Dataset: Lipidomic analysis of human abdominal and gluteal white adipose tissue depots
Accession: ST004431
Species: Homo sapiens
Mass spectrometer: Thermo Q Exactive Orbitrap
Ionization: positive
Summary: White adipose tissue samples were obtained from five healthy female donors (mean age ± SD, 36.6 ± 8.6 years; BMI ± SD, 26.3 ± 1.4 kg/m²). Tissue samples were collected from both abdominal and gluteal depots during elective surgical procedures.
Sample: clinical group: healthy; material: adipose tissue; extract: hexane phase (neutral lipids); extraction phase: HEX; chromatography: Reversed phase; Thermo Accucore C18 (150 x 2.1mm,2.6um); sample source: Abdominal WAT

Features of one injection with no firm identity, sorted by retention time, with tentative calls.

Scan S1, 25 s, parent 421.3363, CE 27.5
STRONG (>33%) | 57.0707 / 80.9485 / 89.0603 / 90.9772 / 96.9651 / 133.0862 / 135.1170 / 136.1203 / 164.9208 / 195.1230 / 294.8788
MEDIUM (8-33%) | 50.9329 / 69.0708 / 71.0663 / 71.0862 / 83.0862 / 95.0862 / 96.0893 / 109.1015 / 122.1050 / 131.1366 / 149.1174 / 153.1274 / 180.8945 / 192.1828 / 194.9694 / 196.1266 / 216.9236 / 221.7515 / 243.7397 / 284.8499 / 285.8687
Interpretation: C22H46NO6+; most likely C22H42O6 as [M+NH4]+. No structure assigned. What was isolated is the M+1 isotope of that ion.

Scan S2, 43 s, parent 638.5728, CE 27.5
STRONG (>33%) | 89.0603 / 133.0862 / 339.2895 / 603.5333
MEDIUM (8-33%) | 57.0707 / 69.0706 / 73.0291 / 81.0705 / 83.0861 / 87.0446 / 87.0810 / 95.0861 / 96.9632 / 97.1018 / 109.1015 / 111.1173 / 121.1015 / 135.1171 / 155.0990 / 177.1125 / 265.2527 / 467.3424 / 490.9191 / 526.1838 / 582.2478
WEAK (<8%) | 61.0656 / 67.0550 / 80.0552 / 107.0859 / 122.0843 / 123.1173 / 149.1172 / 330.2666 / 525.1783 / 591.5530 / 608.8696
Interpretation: Composition C39H76NO5+; not identified further.
Peak assignments: 57.0707: C4H9+ | 61.0656: C3H9O+ | 67.0550: C5H7+ | 69.0706: C5H9+ | 73.0291: C3H5O2+ | 81.0705: C6H9+ | 83.0861: C6H11+ | 87.0446: C4H7O2+ | 87.0810: C5H11O+ | 95.0861: C7H11+ | 97.1018: C7H13+ | 107.0859: C8H11+ | 109.1015: C8H13+ | 111.1173: C8H15+ | 149.1172: C7H17O3+ | 330.2666: C18H36NO4+

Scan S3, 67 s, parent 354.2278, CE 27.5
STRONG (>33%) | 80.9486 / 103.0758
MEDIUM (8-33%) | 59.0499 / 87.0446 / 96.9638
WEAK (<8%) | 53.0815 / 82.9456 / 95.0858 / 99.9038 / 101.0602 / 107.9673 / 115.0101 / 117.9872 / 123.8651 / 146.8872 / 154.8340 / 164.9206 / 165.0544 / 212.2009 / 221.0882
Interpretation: Low-mass fragments fit 103.0758 C5H11O2+, 101.0602 C5H9O2+, 95.0858 C7H11+, 87.0446 C4H7O2+, 59.0499 C3H7O+.

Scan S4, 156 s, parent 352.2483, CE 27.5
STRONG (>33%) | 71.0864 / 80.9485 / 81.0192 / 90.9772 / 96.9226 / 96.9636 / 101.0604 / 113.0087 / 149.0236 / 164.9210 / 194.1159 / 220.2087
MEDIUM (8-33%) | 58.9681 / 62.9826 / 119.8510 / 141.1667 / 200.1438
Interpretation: Composition C20H34NO4+; not identified further. Another ion of the same compound would help confirm this. Some main peaks are unassigned, so the spectrum may be mixed.

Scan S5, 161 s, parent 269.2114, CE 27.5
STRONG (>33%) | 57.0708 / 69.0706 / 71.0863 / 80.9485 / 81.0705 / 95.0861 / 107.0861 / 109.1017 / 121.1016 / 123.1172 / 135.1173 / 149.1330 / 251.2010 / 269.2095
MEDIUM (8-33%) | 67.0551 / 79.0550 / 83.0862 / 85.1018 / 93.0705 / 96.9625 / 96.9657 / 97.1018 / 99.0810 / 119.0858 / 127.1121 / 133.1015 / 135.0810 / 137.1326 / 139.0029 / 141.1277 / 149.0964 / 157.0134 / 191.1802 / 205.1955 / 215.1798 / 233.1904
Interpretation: Losses from the precursor: H2O to 251.2010, 2 H2O to 233.1904, 3 H2O to 215.1798, CH2O2 + H2O to 205.1955. Low-mass fragments fit 149.1330 C11H17+, 141.1277 C9H17O+, 137.1326 C10H17+, 127.1121 C8H15O+, 109.1017 C8H13+, 107.0861 C8H11+, 99.0810 C6H11O+, 97.1018 C7H13+, 95.0861 C7H11+, 93.0705 C7H9+, 85.1018 C6H13+, 83.0862 C6H11+, 81.0705 C6H9+, 79.0550 C6H7+, 71.0863 C5H11+, 69.0706 C5H9+, 67.0551 C5H7+.

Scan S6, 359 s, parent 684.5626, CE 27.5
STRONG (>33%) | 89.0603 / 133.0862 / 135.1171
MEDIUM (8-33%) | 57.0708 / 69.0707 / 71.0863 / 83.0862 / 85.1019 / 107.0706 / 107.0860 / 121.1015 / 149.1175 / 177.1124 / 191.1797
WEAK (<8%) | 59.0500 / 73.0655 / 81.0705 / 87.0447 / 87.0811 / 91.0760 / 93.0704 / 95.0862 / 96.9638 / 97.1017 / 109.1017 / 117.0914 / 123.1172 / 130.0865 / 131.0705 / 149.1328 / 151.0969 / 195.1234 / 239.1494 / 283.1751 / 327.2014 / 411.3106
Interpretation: [M+NH4]+ of C36H74O10; a weak lead is CCCCCCCCCCCCCCCCCCOCCOCCOCCOCCOCCOCCOCCOCCOCCO or something close to it. The spectrum may be mixed.
Structure candidates for C36H74O10 [M+NH4]+, most likely first: 35% CCCCCCCCCCCCCCCCCCOCCOCCOCCOCCOCCOCCOCCOCCOCCO | 14% CCCCCCCCCCCCCCCCOCC(C)OCC(C)OCCOCCOCCOCCOCCOCCOCCO | 51% none of these
Peak assignments: 57.0708: C4H9+ | 69.0707: C5H9+ | 71.0863: C5H11+ | 73.0655: C4H9O+ | 83.0862: C6H11+ | 85.1019: C6H13+ | 87.0447: C4H7O2+ | 87.0811: C5H11O+ | 93.0704: C7H9+ | 95.0862: C7H11+ | 97.1017: C7H13+ | 107.0706: C4H11O3+ | 107.0860: C8H11+ | 109.1017: C8H13+ | 117.0914: C6H13O2+ | 149.1175: C7H17O3+ | 149.1328: C11H17+ | 151.0969: C6H15O4+ | 191.1797: C14H23+ | 195.1234: C8H19O5+ | 239.1494: C10H23O6+

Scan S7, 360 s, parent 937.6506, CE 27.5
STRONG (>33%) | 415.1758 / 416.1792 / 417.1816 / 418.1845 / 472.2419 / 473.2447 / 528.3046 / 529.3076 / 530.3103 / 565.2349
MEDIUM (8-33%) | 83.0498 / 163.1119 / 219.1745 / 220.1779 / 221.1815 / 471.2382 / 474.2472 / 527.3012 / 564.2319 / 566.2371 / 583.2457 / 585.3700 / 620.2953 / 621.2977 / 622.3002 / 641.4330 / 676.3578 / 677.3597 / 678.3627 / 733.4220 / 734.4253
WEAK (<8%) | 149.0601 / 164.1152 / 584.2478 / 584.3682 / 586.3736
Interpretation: Low-mass fragments fit 83.0498 C5H7O+.

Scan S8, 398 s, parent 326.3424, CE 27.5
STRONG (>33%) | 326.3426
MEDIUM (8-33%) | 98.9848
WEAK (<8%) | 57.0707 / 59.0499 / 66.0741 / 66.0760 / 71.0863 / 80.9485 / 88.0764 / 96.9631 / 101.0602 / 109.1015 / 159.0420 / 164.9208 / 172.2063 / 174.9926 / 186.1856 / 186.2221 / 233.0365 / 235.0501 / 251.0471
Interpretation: Tentative composition C21H44NO+. This spectrum alone may not be enough to confirm it. The spectrum may be mixed.

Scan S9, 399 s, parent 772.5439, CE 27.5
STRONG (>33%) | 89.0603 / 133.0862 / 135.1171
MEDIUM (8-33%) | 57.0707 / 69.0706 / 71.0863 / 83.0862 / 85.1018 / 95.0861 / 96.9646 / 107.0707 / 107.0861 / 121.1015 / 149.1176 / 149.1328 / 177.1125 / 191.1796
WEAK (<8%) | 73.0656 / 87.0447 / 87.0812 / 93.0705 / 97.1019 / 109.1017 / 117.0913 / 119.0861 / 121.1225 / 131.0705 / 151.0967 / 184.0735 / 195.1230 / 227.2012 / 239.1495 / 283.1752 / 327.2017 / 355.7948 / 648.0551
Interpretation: Low-mass fragments fit 149.1328 C11H17+, 149.1176 C7H17O3+, 133.0862 C6H13O3+, 109.1017 C8H13+, 107.0861 C8H11+, 107.0707 C4H11O3+, 95.0861 C7H11+, 93.0705 C7H9+, 89.0603 C4H9O2+, 87.0812 C5H11O+, 87.0447 C4H7O2+, 85.1018 C6H13+, 83.0862 C6H11+, 71.0863 C5H11+, 69.0706 C5H9+, 57.0707 C4H9+. Commonly read as 133.0862 (polyethylene glycol unit), 89.0603 (polyethylene glycol unit), though other structures fit.

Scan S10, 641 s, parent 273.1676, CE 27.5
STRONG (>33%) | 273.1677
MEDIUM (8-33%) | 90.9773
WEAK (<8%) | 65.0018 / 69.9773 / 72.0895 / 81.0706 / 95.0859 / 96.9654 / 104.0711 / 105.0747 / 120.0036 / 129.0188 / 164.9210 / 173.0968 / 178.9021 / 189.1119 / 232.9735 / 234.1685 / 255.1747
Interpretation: Composition C12H26NaO5+; not identified further. Another ion of the same compound would help confirm this.

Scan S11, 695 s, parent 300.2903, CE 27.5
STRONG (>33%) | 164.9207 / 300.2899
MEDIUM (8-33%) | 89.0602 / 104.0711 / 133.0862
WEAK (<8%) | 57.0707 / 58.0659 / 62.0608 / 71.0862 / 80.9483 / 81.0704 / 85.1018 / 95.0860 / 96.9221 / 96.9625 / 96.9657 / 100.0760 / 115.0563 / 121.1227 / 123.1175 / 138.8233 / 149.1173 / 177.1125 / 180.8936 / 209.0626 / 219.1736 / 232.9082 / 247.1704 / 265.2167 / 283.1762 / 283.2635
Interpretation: Composition C18H38NO2+; not identified further.

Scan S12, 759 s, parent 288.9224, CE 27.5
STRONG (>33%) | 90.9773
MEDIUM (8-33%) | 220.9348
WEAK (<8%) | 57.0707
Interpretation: Likely inorganic or metal-containing ion.

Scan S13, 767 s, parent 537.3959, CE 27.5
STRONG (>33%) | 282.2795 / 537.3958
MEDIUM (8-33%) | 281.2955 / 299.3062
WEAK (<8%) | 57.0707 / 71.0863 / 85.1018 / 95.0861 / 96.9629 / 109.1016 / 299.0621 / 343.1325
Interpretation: Tentative formulas, best first: C26H58N4O3PS+ 0.31.

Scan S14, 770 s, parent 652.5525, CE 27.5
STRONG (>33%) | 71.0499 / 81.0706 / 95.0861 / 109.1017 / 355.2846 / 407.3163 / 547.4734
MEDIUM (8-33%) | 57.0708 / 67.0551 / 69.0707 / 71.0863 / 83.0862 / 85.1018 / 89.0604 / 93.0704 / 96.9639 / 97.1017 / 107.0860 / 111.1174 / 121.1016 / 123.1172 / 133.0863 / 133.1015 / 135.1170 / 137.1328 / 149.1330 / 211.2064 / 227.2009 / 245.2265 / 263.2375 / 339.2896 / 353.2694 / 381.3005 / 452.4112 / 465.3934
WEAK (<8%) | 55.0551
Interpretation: Tentative composition C39H74NO6+.
Peak assignments: 55.0551: C4H7+ | 57.0708: C4H9+ | 67.0551: C5H7+ | 69.0707: C5H9+ | 71.0499: C4H7O+ | 71.0863: C5H11+ | 81.0706: C6H9+ | 83.0862: C6H11+ | 85.1018: C6H13+ | 93.0704: C7H9+ | 95.0861: C7H11+ | 97.1017: C7H13+ | 107.0860: C8H11+ | 109.1017: C8H13+ | 111.1174: C8H15+ | 133.1015: C10H13+ | 137.1328: C10H17+ | 149.1330: C11H17+ | 211.2064: C14H27O+ | 227.2009: C14H27O2+ | 263.2375: C18H31O+ | 353.2694: C21H37O4+ | 355.2846: C21H39O4+ | 381.3005: C23H41O4+ | 407.3163: C25H43O4+ | 452.4112: C28H54NO3+ | 547.4734: C35H63O4+

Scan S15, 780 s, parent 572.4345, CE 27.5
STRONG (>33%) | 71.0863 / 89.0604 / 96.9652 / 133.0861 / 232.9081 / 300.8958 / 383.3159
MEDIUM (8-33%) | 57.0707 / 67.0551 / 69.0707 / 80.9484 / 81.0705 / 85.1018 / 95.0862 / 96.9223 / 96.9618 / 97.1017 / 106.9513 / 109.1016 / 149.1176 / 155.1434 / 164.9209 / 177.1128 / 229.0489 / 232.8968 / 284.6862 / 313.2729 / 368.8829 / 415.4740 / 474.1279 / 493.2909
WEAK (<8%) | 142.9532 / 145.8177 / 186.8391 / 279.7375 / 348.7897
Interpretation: Low-mass fragments fit 155.1434 C10H19O+, 149.1176 C7H17O3+, 109.1016 C8H13+, 97.1017 C7H13+, 95.0862 C7H11+, 89.0604 C4H9O2+, 85.1018 C6H13+, 81.0705 C6H9+, 71.0863 C5H11+, 69.0707 C5H9+, 67.0551 C5H7+, 57.0707 C4H9+. Commonly read as 89.0604 (polyethylene glycol unit), though other structures fit.

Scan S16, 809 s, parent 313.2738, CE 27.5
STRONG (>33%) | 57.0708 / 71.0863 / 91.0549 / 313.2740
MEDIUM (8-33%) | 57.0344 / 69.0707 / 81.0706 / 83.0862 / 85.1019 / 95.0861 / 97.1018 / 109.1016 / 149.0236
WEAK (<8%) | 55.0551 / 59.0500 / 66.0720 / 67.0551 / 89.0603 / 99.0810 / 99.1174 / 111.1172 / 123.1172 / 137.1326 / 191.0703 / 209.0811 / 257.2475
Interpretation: Tentatively the lipid MG 16:0 (C19H38O4, [M+H-H2O]+). The spectrum may be mixed.
Peak assignments: 57.0344: C3H5O+ | 57.0708: C4H9+ | 59.0500: C3H7O+ | 67.0551: C5H7+ | 69.0707: C5H9+ | 71.0863: C5H11+ | 81.0706: C6H9+ | 83.0862: C6H11+ | 85.1019: C6H13+ | 91.0549: C7H7+ | 95.0861: C7H11+ | 97.1018: C7H13+ | 109.1016: C8H13+ | 313.2740: precursor
